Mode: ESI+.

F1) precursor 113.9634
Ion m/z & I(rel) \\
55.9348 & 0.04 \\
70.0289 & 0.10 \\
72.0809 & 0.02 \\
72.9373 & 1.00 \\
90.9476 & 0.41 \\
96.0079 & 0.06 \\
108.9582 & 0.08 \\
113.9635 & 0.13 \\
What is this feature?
Probably not a sample metabolite as such: iron adduct ion, FeC2H4NO+. Estimated probability 0.97. Elutes at 26 s.

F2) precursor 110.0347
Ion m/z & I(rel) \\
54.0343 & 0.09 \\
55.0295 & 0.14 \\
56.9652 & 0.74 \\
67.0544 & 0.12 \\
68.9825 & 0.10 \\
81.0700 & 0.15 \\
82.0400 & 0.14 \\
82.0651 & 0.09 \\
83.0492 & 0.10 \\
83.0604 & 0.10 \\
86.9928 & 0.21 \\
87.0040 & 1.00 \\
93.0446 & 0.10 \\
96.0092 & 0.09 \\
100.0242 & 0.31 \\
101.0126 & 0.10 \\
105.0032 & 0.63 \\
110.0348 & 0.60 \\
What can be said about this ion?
Ion formula C4H4N3O+; adduct and structure open. Possibly formed in the source. Much of the strong signal is not assigned to this ion. Elutes at 26 s.

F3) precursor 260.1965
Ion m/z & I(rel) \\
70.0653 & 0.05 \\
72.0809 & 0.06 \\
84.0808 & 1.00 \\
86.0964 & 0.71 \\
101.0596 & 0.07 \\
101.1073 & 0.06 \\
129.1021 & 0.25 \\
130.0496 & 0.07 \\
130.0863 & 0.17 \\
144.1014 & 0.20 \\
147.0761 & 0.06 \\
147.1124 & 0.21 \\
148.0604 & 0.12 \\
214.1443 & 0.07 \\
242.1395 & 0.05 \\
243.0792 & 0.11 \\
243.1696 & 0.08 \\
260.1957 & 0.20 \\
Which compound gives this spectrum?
Ion C12H26N3O3+, likely [M+H]+ of C12H25N3O3; structure open. Likely class: Carboxylic acids and derivatives. Estimated probability 0.93. Elutes at 27 s.
Possible structures for C12H25N3O3 [M+H]+ (probability): isoleucyl-lysine, CCC(C)C(N)C(=O)NC(CCCCN)C(=O)O (0.20) | leucyllysine, CC(C)CC(N)C(=O)NC(CCCCN)C(=O)O (0.12) | something else (0.68)
Peaks: 260.1957 C12H26N3O3+ (precursor) | 243.1696 C12H23N2O3+ | 214.1443 C11H20NO3+ | 147.1124 C6H15N2O2+ | 147.0761 C5H11N2O3+ | 144.1014 C7H14NO2+ | 130.0863 C6H12NO2+ | 130.0496 C5H8NO3+ | 129.1021 C6H13N2O+ | 101.1073 C5H13N2+ | 101.0596 C5H9O2+ | 86.0964 C5H12N+ | 84.0808 C5H10N+ | 72.0809 C4H10N+ | 70.0653 C4H8N+

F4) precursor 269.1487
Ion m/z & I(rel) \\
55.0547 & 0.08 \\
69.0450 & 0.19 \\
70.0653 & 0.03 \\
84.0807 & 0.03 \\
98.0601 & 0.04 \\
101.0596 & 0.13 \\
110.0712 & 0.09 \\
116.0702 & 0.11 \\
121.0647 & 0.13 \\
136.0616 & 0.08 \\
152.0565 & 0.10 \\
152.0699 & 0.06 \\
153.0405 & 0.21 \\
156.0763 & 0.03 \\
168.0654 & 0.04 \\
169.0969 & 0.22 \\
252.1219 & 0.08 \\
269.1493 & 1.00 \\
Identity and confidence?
Ion formula probably C13H21N2O4+. A better scan would help confirm this. Estimated probability 0.79. Elutes at 28 s.
Peaks: 269.1493 C13H21N2O4+ (precursor) | 252.1219 C13H18NO4+ | 169.0969 C8H13N2O2+ | 168.0654 C8H10NO3+ | 152.0699 C8H10NO2+ | 121.0647 C8H9O+ | 116.0702 C5H10NO2+ | 101.0596 C5H9O2+ | 98.0601 C5H8NO+ | 84.0807 C5H10N+ | 70.0653 C4H8N+ | 69.0450 C3H5N2+ | 55.0547 C4H7+

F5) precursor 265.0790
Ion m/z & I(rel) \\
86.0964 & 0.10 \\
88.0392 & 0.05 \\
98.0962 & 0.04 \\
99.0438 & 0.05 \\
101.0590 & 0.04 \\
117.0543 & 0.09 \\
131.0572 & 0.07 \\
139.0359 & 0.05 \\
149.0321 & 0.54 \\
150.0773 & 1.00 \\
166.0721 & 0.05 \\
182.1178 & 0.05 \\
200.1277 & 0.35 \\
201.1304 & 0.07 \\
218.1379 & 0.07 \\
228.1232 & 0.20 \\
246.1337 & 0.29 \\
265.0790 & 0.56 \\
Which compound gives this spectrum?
Ion formula C10H14N2NaO5+; adduct and structure open. Elutes at 29 s.

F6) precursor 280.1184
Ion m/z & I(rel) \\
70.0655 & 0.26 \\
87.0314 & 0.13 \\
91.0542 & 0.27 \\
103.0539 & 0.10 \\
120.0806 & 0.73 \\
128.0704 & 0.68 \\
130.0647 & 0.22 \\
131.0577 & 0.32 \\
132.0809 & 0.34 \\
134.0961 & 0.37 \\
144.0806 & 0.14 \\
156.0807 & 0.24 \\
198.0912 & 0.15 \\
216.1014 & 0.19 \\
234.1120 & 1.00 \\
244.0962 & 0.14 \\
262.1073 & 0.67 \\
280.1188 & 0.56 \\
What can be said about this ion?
Likely metal adduct ion. Estimated probability 0.55. Elutes at 29 s.

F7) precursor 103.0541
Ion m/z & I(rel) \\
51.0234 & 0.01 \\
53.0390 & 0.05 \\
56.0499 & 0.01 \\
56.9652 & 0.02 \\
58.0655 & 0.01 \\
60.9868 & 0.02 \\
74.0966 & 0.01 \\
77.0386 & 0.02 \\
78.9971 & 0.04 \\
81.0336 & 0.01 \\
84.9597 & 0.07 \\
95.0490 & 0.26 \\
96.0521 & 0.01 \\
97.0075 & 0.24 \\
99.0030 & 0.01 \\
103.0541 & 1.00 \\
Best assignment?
Ion formula C8H7+; adduct and structure open. Another ion of the same compound would help confirm this. Elutes at 30 s.

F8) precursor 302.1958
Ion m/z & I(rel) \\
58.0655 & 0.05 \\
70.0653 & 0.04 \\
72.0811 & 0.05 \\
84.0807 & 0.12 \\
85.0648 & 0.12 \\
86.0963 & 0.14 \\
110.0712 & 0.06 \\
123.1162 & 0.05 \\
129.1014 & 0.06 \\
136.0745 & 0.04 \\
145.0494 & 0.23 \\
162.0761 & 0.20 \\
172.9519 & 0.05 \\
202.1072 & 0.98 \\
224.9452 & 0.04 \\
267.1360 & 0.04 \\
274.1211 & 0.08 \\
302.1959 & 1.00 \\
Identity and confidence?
[M+H]+ of C15H27NO5, probably CC1(C)CC(O)CC(C)(C)N1CCOC(=O)CCC(=O)O. Estimated probability 0.71. Elutes at 30 s.
Possible structures for C15H27NO5 [M+H]+ (probability): CC1(C)CC(O)CC(C)(C)N1CCOC(=O)CCC(=O)O (0.71) | something else (0.29)
Peaks: 302.1959 C15H28NO5+ (precursor) | 202.1072 C9H16NO4+ | 162.0761 C6H12NO4+ | 145.0494 C6H9O4+ from *CCOC(=O)CCC(=O)O | 123.1162 C9H15+ | 86.0963 C5H12N+ | 85.0648 C5H9O+ | 84.0807 C5H10N+ tetrahydropyridinium (piperidine type) | 72.0811 C4H10N+ | 70.0653 C4H8N+ | 58.0655 C3H8N+

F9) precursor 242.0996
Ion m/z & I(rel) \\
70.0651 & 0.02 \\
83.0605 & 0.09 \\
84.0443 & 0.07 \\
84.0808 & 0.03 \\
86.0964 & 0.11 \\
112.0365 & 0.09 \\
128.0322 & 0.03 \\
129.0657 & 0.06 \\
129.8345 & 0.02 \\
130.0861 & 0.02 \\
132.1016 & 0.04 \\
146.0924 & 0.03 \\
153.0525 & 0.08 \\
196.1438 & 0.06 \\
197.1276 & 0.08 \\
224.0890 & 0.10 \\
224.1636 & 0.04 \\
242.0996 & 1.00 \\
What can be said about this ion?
[M+Na]+ of C9H17NO5, probably pantothenic acid, CC(C)(CO)C(O)C(=O)NCCC(=O)O. Likely class: Organooxygen compounds. Estimated probability 0.85. Elutes at 31 s.
Possible structures for C9H17NO5 [M+Na]+ (probability): pantothenic acid, CC(C)(CO)C(O)C(=O)NCCC(=O)O (0.85) | something else (0.15)
Peaks: 242.0996 C9H17NNaO5+ (precursor) | 224.0890 C9H15NNaO4+ | 153.0525 C6H10NaO3+ | 132.1016 C6H14NO2+ | 130.0861 C6H12NO2+ | 128.0322 C3H7NNaO3+ | 112.0365 C3H7NNaO2+ | 86.0964 C5H12N+ | 84.0808 C5H10N+ | 84.0443 C4H6NO+ | 70.0651 C4H8N+

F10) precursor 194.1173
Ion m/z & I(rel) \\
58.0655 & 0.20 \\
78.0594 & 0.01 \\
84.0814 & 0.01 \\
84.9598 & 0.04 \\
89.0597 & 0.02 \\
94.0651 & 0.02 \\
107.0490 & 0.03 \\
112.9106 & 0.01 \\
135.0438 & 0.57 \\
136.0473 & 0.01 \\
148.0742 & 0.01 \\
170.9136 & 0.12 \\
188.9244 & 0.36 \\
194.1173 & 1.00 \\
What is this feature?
[M]+ of C11H16NO2; best candidate, uncertain: (4-carboxyphenyl)methyl-trimethylazanium, C[N+](C)(C)Cc1ccc(C(=O)O)cc1. Likely class: Benzene and substituted derivatives. Estimated probability 0.67. Elutes at 33 s.
Possible structures for C11H16NO2 [M]+ (probability): (4-carboxyphenyl)methyl-trimethylazanium, C[N+](C)(C)Cc1ccc(C(=O)O)cc1 (0.67) | (3-carboxyphenyl)methyl-trimethylazanium, C[N+](C)(C)Cc1cccc(C(=O)O)c1 (0.03) | something else (0.30)
Peaks: 194.1173 C11H16NO2+ (precursor) | 135.0438 C8H7O2+ | 107.0490 C7H7O+ | 58.0655 C3H8N+

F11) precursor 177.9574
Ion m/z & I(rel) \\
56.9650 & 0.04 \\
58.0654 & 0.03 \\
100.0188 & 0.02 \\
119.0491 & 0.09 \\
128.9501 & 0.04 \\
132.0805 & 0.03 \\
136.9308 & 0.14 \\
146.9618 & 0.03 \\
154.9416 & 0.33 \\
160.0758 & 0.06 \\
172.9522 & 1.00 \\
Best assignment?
Likely inorganic or metal-containing ion. Estimated probability 0.80. Elutes at 35 s.

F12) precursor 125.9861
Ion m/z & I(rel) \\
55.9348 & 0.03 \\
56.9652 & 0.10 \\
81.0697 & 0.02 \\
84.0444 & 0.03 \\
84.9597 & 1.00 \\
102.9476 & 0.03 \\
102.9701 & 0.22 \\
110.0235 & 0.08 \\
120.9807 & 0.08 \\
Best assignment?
Probably not a sample metabolite as such: calcium adduct ion, CaC3H4NO2+. Estimated probability 0.65. Elutes at 35 s.

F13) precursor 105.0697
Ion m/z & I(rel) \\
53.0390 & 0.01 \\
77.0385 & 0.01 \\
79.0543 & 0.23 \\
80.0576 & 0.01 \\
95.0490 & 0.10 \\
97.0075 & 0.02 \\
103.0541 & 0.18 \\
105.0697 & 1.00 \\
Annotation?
Ion formula C8H9+; adduct and structure open. Elutes at 38 s.

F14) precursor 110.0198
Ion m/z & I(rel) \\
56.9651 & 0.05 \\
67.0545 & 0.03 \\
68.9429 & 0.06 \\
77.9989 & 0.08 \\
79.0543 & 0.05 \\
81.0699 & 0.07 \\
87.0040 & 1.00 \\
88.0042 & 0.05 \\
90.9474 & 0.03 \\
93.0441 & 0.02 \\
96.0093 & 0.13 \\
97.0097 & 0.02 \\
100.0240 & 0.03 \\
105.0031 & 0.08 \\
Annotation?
Probably not a sample metabolite as such: magnesium adduct ion, MgC2H4N3O+. A better scan would help confirm this. Estimated probability 0.89. Elutes at 38 s.

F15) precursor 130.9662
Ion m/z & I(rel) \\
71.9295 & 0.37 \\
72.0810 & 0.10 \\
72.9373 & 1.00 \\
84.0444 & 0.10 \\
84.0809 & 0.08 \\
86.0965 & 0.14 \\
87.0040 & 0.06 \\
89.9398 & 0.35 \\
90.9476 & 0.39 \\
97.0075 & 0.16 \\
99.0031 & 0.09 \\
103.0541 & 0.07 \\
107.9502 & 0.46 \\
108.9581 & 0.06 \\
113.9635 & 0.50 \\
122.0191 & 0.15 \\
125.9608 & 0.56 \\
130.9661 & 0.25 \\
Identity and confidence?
Likely inorganic or metal-containing ion. Estimated probability 0.80. Elutes at 40 s.

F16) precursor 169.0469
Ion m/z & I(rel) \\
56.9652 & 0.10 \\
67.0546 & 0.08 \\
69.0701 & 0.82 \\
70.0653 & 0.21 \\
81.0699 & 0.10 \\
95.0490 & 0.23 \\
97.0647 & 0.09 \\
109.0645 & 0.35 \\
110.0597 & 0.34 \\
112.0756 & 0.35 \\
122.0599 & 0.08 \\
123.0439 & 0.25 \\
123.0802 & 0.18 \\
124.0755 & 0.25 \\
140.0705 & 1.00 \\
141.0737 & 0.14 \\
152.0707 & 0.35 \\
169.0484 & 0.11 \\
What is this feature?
By mass alone: 97.0647 C6H9O+, 69.0701 C5H9+, 67.0546 C5H7+. Elutes at 40 s.

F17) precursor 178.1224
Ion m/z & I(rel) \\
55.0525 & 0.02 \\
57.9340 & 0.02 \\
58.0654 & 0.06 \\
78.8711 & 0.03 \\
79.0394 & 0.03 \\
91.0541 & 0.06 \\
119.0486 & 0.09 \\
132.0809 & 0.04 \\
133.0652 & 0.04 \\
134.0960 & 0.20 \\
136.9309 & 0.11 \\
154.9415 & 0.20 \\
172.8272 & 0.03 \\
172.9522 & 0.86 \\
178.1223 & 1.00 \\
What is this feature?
Ion formula probably C11H16NO+. Elutes at 42 s.

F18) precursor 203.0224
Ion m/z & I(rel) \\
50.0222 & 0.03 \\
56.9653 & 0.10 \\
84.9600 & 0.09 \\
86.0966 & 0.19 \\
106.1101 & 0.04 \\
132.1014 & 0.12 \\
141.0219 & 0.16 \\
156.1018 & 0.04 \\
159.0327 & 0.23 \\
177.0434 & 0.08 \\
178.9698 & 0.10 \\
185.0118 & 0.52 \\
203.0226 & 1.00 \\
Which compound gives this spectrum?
Probably not a sample metabolite as such: calcium adduct ion, CaC6H11O5+. Estimated probability 0.80. Elutes at 42 s.

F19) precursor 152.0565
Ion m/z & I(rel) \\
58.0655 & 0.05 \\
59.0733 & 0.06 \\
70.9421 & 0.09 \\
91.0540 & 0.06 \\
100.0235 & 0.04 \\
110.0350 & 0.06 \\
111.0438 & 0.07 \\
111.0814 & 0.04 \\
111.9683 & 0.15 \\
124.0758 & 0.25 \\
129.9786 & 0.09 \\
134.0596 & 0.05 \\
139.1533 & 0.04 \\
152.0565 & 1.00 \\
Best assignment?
Ion formula C5H6N5O+; adduct and structure open. A better scan would help confirm this. Elutes at 48 s.

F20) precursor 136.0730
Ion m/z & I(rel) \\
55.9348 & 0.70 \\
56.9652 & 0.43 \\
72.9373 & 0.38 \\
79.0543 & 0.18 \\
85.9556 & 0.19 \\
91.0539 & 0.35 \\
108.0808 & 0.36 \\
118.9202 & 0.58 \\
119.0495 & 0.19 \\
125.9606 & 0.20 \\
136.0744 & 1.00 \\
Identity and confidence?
Likely inorganic or metal-containing ion. A better scan would help confirm this. Estimated probability 0.78. Elutes at 54 s.

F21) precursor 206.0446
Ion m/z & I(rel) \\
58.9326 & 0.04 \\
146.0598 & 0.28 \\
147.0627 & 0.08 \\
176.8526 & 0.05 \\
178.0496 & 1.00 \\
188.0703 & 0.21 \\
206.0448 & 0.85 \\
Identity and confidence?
[M+H]+ of C10H7NO4; best candidate, uncertain: xanthurenic acid, O=C(O)c1cc(O)c2cccc(O)c2n1. Likely class: Quinolines and derivatives. Estimated probability 0.59. Elutes at 58 s.
Possible structures for C10H7NO4 [M+H]+ (probability): xanthurenic acid, O=C(O)c1cc(O)c2cccc(O)c2n1 (0.59) | something else (0.41)
Peaks: 206.0448 C10H8NO4+ (precursor) | 178.0496 C9H8NO3+

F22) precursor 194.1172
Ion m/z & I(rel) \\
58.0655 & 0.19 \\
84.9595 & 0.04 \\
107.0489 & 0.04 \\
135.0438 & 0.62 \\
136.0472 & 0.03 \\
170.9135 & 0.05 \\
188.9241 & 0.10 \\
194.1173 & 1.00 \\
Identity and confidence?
[M]+ of C11H16NO2; best candidate, uncertain: (4-carboxyphenyl)methyl-trimethylazanium, C[N+](C)(C)Cc1ccc(C(=O)O)cc1. Estimated probability 0.56. Elutes at 63 s.
Possible structures for C11H16NO2 [M]+ (probability): (4-carboxyphenyl)methyl-trimethylazanium, C[N+](C)(C)Cc1ccc(C(=O)O)cc1 (0.56) | (3-carboxyphenyl)methyl-trimethylazanium, C[N+](C)(C)Cc1cccc(C(=O)O)c1 (0.06) | something else (0.38)
Peaks: 194.1173 C11H16NO2+ (precursor) | 135.0438 C8H7O2+ | 107.0489 C7H7O+ | 58.0655 C3H8N+

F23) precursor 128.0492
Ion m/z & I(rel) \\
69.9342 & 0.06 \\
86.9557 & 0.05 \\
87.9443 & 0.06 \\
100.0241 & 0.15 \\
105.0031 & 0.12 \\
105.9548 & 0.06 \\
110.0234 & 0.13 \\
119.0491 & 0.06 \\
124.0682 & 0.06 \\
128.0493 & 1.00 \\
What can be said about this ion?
Ion formula C9H6N+; adduct and structure open. Another ion of the same compound would help confirm this. Elutes at 63 s.

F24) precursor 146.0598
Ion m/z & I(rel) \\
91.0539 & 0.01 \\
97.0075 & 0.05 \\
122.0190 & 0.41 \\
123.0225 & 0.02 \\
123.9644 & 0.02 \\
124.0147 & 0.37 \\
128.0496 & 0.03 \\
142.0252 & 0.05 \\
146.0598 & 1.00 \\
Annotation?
Ion formula C9H8NO+; adduct and structure open. Elutes at 65 s.

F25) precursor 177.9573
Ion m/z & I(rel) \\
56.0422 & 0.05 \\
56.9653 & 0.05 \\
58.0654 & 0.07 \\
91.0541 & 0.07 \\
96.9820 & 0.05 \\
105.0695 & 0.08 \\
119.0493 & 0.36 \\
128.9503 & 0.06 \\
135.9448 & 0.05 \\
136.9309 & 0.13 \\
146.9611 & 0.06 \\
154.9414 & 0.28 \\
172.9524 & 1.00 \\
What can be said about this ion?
Likely inorganic or metal-containing ion. Estimated probability 0.80. Elutes at 65 s.

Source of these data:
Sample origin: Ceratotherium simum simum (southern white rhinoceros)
Instrument: Q Exactive
Study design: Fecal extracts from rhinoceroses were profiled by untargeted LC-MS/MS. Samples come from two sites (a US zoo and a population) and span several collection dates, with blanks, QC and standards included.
Sample metadata: health: healthy; setting: zoo; extract: methanol-water (1:1); sex: female; method: C18 reverse phase, positive ESI, Q Exactive; latitude and longitude as deposited: 32.88 N, 117.23 W; material: feces
Project: SD Zoo - Rhino fecal samples 2019
Repository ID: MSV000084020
